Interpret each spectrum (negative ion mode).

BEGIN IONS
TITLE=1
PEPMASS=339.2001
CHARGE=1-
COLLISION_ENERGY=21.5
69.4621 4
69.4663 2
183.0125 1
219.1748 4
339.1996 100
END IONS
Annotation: Tentative composition C19H31O3S-. Elutes at 152 s.

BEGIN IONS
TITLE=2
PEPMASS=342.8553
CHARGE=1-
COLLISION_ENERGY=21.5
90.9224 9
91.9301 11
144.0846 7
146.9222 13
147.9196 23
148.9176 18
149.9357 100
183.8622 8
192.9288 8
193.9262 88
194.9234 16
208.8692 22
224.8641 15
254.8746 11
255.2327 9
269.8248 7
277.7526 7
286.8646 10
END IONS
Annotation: Reads as inorganic or metal-containing ion. Elutes at 152 s.

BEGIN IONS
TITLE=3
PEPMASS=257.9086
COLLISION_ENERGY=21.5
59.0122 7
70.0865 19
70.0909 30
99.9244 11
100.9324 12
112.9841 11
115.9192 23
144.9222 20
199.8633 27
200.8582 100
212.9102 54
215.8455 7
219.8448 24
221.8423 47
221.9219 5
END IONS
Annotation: Reads as inorganic or metal-containing ion. Elutes at 152 s.

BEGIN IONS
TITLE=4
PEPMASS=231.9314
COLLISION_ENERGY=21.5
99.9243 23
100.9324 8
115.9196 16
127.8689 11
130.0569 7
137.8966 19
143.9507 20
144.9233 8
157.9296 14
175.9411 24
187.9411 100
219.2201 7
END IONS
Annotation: Reads as inorganic or metal-containing ion. Elutes at 152 s.

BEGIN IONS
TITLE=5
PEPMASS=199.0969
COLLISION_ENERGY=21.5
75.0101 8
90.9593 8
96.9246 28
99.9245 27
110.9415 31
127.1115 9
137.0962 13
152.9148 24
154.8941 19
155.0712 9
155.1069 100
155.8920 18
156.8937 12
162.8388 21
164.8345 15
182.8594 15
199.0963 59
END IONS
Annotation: Precursor loses CO2 to 155.1069. Formula: undetermined. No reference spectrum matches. The spectrum may be mixed. Elutes at 152 s.

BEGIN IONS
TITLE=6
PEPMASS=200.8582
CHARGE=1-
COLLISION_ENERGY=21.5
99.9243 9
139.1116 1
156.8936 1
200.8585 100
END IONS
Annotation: Reads as inorganic or metal-containing ion. A better scan would help confirm this. Elutes at 153 s.

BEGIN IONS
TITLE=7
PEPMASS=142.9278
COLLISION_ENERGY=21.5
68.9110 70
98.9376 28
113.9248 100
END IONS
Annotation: Reads as inorganic or metal-containing ion. Elutes at 153 s.

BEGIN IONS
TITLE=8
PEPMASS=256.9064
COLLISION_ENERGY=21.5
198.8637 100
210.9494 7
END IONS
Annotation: Reads as inorganic or metal-containing ion. A better scan would help confirm this. Elutes at 154 s.

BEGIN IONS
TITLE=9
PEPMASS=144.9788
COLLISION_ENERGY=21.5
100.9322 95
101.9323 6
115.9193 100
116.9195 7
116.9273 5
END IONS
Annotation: Reads as inorganic or metal-containing ion. The spectrum may be mixed. Elutes at 154 s.

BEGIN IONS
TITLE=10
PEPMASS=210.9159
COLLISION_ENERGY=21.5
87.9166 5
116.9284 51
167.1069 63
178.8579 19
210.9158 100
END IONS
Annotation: Reads as inorganic or metal-containing ion. A better scan would help confirm this. Elutes at 154 s.

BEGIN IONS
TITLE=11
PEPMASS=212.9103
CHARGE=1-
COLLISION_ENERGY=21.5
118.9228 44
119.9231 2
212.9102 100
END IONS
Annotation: Reads as inorganic or metal-containing ion. Elutes at 155 s.

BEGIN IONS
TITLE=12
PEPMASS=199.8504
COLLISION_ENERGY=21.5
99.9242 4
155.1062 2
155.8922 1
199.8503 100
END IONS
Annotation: Reads as inorganic or metal-containing ion. A better scan would help confirm this. Elutes at 155 s.

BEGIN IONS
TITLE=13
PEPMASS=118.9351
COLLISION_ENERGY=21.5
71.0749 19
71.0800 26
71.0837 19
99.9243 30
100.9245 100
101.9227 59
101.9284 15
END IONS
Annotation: Reads as inorganic or metal-containing ion. A better scan would help confirm this. The spectrum may be mixed. Elutes at 156 s.

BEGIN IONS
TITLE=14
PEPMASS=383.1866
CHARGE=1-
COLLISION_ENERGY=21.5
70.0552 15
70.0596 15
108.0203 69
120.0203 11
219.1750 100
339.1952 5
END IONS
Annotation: Tentative composition C23H27O5-. Elutes at 157 s.

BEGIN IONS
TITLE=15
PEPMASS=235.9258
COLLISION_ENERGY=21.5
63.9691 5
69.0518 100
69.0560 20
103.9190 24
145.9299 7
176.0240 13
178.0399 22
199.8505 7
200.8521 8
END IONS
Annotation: Reads as inorganic or metal-containing ion. A better scan would help confirm this. Elutes at 157 s.

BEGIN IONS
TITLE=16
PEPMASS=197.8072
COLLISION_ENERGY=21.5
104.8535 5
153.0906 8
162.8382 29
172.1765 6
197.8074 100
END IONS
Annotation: Reads as inorganic or metal-containing ion. A better scan would help confirm this. Elutes at 157 s.

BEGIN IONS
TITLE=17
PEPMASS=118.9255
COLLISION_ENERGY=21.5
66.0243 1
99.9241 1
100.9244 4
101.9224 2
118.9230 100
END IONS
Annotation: Reads as inorganic or metal-containing ion. Elutes at 158 s.

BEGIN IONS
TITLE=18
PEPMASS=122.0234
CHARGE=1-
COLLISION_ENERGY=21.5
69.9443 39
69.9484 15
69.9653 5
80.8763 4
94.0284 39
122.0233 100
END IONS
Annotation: Reads as inorganic or metal-containing ion. A better scan would help confirm this. Elutes at 159 s.

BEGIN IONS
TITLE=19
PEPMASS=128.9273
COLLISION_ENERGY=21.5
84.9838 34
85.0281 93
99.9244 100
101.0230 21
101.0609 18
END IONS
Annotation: Reads as inorganic or metal-containing ion. A better scan would help confirm this. The spectrum may be mixed. Elutes at 159 s.

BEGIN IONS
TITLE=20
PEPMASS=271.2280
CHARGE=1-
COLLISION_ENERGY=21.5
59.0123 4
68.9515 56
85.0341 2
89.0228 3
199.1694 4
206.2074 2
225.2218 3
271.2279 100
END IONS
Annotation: Tentative composition C16H31O3-. Elutes at 159 s.

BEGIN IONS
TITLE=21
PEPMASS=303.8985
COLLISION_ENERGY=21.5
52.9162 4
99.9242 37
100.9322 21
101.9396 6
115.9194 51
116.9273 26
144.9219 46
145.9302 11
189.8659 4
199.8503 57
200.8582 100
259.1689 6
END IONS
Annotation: Reads as inorganic or metal-containing ion. Elutes at 159 s.

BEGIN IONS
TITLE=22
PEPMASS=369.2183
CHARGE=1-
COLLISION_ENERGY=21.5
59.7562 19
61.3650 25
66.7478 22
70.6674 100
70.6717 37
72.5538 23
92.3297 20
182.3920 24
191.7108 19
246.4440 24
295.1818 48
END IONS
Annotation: Tentative composition C22H29N2O3-. A better scan would help confirm this. Much of the strong signal is not assigned to this ion. Elutes at 160 s.

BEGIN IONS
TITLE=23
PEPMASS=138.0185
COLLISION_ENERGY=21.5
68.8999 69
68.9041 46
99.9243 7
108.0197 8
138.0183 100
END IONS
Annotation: Reads as inorganic or metal-containing ion. Elutes at 160 s.

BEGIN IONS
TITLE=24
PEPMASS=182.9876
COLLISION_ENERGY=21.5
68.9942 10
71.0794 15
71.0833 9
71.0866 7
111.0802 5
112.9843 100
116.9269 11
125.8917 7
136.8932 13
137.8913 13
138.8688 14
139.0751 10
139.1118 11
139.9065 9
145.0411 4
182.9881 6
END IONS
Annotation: Reads as inorganic or metal-containing ion. Elutes at 161 s.

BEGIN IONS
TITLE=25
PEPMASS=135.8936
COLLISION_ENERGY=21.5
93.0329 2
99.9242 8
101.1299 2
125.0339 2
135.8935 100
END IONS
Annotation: Reads as inorganic or metal-containing ion. A better scan would help confirm this. Elutes at 161 s.

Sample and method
Organism or sample type: Solanum lycopersicum
MS platform: Thermo Q Exactive Plus Orbitrap
Study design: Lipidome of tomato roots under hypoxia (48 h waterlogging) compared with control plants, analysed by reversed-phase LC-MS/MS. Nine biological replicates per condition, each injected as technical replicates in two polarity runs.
Strain: Moneymaker
Extract: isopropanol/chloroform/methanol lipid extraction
Material: roots
Method: C30 reversed phase, negative mode
Treatment: control (no waterlogging)
Project: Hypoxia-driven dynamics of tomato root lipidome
